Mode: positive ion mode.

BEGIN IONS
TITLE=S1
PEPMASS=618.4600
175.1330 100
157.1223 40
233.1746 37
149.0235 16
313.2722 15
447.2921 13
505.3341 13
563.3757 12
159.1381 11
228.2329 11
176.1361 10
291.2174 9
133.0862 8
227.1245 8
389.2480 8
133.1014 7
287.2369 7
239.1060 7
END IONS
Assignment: Not annotated. RT = 62.8 min

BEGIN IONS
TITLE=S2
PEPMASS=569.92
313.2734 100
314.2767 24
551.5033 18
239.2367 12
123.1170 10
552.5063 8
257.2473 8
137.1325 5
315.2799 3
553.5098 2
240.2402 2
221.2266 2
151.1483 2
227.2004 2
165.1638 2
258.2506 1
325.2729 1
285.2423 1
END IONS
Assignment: Fragments with one fitting formula: 137.1325 C10H17+, 123.1170 C9H15+. RT = 62.8 min

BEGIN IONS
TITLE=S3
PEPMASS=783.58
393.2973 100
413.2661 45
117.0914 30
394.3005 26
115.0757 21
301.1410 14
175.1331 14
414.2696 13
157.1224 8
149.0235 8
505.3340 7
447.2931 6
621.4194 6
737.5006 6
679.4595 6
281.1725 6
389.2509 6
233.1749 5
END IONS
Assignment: Fragments with one fitting formula: 117.0914 C6H13O2+, 115.0757 C6H11O2+. RT = 62.7 min

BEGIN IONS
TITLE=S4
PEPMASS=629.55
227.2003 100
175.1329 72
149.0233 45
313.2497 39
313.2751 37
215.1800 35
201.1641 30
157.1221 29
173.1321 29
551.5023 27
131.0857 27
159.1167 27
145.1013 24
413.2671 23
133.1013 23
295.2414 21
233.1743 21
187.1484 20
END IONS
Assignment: Fragments with one fitting formula: 145.1013 C11H13+, 131.0857 C10H11+. RT = 62.8 min

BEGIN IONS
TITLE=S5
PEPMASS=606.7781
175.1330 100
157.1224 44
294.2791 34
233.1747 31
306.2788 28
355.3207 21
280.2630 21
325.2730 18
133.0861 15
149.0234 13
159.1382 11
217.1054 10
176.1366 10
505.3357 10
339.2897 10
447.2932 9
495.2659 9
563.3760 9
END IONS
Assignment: Unknown. RT = 62.8 min

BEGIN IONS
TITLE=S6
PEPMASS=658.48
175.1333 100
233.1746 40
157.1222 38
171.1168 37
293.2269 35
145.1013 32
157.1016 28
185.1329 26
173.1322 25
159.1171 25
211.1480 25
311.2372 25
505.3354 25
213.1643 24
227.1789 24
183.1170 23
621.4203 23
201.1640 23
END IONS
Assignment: Fragments with one fitting formula: 159.1171 C12H15+, 157.1016 C12H13+, 145.1013 C11H13+. RT = 62.8 min

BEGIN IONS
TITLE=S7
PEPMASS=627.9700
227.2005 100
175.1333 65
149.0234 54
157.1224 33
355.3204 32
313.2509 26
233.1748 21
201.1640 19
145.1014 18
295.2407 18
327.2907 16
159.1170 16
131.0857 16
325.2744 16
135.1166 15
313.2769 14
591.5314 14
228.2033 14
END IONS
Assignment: Fragments with one fitting formula: 159.1170 C12H15+, 145.1014 C11H13+, 131.0857 C10H11+. RT = 62.8 min

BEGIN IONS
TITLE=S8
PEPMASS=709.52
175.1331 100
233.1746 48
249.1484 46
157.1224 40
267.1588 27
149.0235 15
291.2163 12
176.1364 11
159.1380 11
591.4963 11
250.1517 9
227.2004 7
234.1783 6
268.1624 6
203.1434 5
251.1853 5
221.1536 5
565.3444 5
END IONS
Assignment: Unknown. RT = 62.8 min

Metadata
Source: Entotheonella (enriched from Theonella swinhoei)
Mass spectrometer: Q Exactive
Study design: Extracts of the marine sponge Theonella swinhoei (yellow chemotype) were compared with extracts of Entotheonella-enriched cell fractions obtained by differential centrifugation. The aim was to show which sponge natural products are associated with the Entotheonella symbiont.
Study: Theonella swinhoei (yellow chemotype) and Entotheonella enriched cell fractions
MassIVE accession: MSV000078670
